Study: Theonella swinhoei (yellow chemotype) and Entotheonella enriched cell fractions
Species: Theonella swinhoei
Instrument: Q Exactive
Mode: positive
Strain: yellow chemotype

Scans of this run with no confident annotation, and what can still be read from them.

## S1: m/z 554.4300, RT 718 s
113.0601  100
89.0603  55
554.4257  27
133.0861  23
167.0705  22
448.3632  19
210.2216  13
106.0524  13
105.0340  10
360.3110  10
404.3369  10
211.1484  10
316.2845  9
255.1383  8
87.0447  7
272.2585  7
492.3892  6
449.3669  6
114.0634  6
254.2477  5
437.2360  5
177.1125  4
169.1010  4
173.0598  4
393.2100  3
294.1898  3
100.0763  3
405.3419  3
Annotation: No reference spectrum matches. No confident formula. By mass alone: 89.0603 C4H9O2+, 87.0447 C4H7O2+. Often a marker: 89.0603 (polyethylene glycol unit); isomers are possible.

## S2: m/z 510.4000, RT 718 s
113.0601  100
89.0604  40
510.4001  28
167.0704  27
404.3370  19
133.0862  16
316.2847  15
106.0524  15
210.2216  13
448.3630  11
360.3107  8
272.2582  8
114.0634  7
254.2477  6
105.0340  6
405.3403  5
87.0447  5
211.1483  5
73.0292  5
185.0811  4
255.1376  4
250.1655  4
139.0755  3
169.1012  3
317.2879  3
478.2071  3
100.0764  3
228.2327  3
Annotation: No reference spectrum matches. Candidate ion formulas, none certain: C26H56NO8+ (85% of fragment height). Top candidate: [M+NH4]+ of C26H52O8. If C26H56NO8+: assigned ions: 448.3630 C24H50NO6+, 404.3370 C22H46NO5+, 360.3107 C20H42NO4+, 316.2847 C18H38NO3+, 272.2582 C16H34NO2+, 254.2477 C16H32NO+, 211.1483 C16H19+, 210.2216 C14H28N+, 185.0811 C9H13O4+, 167.0704 C9H11O3+, 113.0601 C6H9O2+, 105.0340 C7H5O+, 89.0604 C4H9O2+, 87.0447 C4H7O2+, 73.0292 C3H5O2+.

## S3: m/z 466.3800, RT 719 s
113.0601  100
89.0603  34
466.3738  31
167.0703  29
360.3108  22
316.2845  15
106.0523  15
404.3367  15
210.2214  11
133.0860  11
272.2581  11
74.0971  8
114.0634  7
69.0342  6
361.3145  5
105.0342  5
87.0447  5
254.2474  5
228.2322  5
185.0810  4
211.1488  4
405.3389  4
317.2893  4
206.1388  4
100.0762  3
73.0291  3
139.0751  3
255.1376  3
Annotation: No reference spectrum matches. No confident formula. By mass alone: 89.0603 C4H9O2+, 74.0971 C4H12N+, 69.0342 C4H5O+. Often a marker: 89.0603 (polyethylene glycol unit); isomers are possible.

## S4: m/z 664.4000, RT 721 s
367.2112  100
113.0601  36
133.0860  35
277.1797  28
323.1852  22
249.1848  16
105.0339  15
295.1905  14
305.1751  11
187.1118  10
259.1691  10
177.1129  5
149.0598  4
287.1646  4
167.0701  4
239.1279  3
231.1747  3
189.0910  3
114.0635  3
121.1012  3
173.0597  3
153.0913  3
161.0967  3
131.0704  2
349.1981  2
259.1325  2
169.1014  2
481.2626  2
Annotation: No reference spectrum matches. Candidate ion formulas, none certain: C36H59NO8P+ (98% of fragment height).

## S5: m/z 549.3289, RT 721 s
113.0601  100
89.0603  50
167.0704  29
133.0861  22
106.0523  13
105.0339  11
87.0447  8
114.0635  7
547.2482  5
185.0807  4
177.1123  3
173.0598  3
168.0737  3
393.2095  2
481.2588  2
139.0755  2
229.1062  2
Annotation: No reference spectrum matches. Candidate ion formulas, none certain: C28H45N4O7+ (85% of fragment height). By mass alone: 89.0603 C4H9O2+, 87.0447 C4H7O2+. Often a marker: 89.0603 (polyethylene glycol unit); isomers are possible.

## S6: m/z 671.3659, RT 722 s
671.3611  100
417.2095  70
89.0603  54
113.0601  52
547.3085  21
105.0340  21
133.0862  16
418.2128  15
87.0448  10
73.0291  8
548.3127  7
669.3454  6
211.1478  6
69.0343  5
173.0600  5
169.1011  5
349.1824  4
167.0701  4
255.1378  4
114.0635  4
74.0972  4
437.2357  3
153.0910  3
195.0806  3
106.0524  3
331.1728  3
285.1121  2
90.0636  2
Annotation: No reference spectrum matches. No confident formula. By mass alone: 169.1011 C13H13+, 89.0603 C4H9O2+, 87.0448 C4H7O2+, 74.0972 C4H12N+, 73.0291 C3H5O2+, 69.0343 C4H5O+. Often a marker: 89.0603 (polyethylene glycol unit); isomers are possible.

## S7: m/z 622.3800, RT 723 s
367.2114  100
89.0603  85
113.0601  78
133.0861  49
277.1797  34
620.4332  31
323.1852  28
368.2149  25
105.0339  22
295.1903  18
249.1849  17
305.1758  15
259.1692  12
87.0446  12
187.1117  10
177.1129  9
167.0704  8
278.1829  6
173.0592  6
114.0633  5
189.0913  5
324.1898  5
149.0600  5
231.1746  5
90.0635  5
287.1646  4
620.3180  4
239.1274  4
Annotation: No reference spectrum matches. No confident formula. By mass alone: 89.0603 C4H9O2+, 87.0446 C4H7O2+. Often a marker: 89.0603 (polyethylene glycol unit); isomers are possible.

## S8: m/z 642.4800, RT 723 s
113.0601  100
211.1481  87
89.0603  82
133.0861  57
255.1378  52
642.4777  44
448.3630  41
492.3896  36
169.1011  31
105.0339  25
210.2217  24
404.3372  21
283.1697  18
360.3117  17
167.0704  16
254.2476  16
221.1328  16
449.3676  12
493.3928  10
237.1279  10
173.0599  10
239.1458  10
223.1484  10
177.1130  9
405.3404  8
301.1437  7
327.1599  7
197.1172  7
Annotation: Tentative composition C32H68NO11+. This spectrum alone may not be enough to confirm it.
Peak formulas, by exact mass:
89.0603: C4H9O2+
105.0339: C7H5O+
113.0601: C6H9O2+
167.0704: C9H11O3+
169.1011: C13H13+
173.0599: C11H9O2+
177.1130: C8H17O4+
197.1172: C11H17O3+
210.2217: C14H28N+
211.1481: C16H19+
221.1328: C17H17+
223.1484: C17H19+
237.1279: C17H17O+
255.1378: C17H19O2+
283.1697: C19H23O2+
301.1437: C18H21O4+
360.3117: C20H42NO4+
404.3372: C22H46NO5+
448.3630: C24H50NO6+ loss of C8H18O5
492.3896: C26H54NO7+ loss of C6H14O4
642.4777: precursor

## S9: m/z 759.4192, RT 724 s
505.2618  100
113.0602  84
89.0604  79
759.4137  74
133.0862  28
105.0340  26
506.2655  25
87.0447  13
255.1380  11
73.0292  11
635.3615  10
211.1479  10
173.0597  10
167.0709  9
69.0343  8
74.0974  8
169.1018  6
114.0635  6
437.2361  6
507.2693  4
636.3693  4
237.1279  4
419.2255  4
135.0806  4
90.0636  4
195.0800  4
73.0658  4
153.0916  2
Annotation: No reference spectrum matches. No confident formula. By mass alone: 169.1018 C13H13+, 113.0602 C6H9O2+, 89.0604 C4H9O2+, 87.0447 C4H7O2+, 74.0974 C4H12N+, 73.0292 C3H5O2+, 69.0343 C4H5O+. Often a marker: 89.0604 (polyethylene glycol unit); isomers are possible.

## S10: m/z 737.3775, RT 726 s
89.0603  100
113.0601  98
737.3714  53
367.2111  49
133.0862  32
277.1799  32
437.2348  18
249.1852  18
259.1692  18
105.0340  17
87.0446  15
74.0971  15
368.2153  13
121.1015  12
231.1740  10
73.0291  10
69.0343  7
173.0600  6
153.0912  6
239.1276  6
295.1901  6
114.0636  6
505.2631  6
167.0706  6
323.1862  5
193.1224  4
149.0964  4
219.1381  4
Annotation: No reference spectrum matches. No confident formula. By mass alone: 121.1015 C9H13+, 89.0603 C4H9O2+, 87.0446 C4H7O2+, 74.0971 C4H12N+, 73.0291 C3H5O2+, 69.0343 C4H5O+. Often a marker: 89.0603 (polyethylene glycol unit); isomers are possible.

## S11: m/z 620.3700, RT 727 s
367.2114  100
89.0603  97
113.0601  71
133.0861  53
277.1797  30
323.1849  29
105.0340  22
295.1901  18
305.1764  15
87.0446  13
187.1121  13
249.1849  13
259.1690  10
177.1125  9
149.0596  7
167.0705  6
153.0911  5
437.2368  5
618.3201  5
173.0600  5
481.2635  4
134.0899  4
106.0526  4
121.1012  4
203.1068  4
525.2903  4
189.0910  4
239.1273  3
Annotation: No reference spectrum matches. No confident formula. By mass alone: 89.0603 C4H9O2+, 87.0446 C4H7O2+. Often a marker: 89.0603 (polyethylene glycol unit); isomers are possible.

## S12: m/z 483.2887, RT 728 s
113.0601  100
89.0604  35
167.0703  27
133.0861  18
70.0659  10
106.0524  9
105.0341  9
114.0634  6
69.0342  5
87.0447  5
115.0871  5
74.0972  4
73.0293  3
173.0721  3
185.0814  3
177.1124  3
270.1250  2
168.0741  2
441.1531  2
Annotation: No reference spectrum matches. Candidate ion formulas, none certain: C25H43N2O5S+ (91% of fragment height). By mass alone: 113.0601 C6H9O2+, 89.0604 C4H9O2+, 87.0447 C4H7O2+, 70.0659 C4H8N+, 69.0342 C4H5O+. Often a marker: 89.0604 (polyethylene glycol unit); isomers are possible.

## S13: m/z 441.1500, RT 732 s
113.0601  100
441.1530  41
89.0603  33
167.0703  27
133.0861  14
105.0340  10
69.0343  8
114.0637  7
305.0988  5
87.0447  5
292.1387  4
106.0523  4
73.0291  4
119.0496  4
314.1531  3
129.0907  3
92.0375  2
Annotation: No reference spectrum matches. No confident formula. By mass alone: 89.0603 C4H9O2+, 69.0343 C4H5O+. Often a marker: 89.0603 (polyethylene glycol unit); isomers are possible.

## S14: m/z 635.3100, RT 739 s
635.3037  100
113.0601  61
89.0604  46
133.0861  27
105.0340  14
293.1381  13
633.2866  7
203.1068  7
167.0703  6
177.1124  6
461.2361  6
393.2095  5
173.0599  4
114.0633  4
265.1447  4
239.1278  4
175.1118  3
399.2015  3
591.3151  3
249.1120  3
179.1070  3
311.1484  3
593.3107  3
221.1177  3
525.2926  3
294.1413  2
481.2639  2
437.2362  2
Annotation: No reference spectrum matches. Candidate ion formulas, none certain: C30H51O12S+ (85% of fragment height). By mass alone: 89.0604 C4H9O2+. Often a marker: 89.0604 (polyethylene glycol unit); isomers are possible.

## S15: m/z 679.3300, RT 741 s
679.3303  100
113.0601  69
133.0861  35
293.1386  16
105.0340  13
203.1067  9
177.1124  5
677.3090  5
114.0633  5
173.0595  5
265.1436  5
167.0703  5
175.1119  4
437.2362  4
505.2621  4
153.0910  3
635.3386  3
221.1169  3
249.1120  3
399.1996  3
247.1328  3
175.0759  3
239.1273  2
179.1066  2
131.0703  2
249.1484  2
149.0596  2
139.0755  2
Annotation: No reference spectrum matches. Candidate ion formulas, none certain: C33H52NaO13+ (84% of fragment height).

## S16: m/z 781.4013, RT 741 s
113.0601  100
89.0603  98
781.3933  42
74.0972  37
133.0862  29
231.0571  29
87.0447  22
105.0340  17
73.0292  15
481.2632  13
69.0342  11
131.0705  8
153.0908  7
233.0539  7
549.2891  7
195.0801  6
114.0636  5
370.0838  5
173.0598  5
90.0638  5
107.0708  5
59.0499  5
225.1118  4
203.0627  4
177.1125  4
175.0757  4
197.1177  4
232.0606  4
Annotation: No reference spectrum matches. No confident formula. By mass alone: 107.0708 C4H11O3+, 89.0603 C4H9O2+, 87.0447 C4H7O2+, 74.0972 C4H12N+, 73.0292 C3H5O2+, 69.0342 C4H5O+. Often a marker: 89.0603 (polyethylene glycol unit); isomers are possible.

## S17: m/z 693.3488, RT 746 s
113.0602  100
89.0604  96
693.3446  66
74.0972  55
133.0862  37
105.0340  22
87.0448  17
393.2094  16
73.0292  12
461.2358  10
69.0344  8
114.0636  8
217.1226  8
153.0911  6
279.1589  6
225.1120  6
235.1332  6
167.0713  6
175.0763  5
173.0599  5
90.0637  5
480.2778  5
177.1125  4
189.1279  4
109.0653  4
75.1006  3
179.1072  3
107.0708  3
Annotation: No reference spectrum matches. No confident formula. By mass alone: 113.0602 C6H9O2+, 89.0604 C4H9O2+, 87.0448 C4H7O2+, 74.0972 C4H12N+, 73.0292 C3H5O2+, 69.0344 C4H5O+. Often a marker: 89.0604 (polyethylene glycol unit); isomers are possible.

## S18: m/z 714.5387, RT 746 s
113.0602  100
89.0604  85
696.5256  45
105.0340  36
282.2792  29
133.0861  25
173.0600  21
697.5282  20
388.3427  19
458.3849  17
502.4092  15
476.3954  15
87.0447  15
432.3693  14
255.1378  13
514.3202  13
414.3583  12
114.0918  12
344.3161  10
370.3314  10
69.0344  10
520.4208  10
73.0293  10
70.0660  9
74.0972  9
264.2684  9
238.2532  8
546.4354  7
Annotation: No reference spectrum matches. No confident formula. By mass alone: 114.0918 C6H12NO+, 113.0602 C6H9O2+, 89.0604 C4H9O2+, 87.0447 C4H7O2+, 74.0972 C4H12N+, 73.0293 C3H5O2+, 70.0660 C4H8N+, 69.0344 C4H5O+. Often a marker: 89.0604 (polyethylene glycol unit); isomers are possible.

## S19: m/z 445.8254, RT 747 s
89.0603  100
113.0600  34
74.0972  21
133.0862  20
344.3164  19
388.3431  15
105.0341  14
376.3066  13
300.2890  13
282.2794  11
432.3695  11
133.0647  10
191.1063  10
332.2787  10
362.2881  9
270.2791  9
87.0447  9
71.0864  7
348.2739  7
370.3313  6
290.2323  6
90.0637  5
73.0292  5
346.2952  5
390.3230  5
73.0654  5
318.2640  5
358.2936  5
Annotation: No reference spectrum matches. No confident formula. By mass alone: 89.0603 C4H9O2+, 87.0447 C4H7O2+, 74.0972 C4H12N+, 73.0654 C4H9O+, 73.0292 C3H5O2+, 71.0864 C5H11+. Often a marker: 89.0603 (polyethylene glycol unit); isomers are possible.
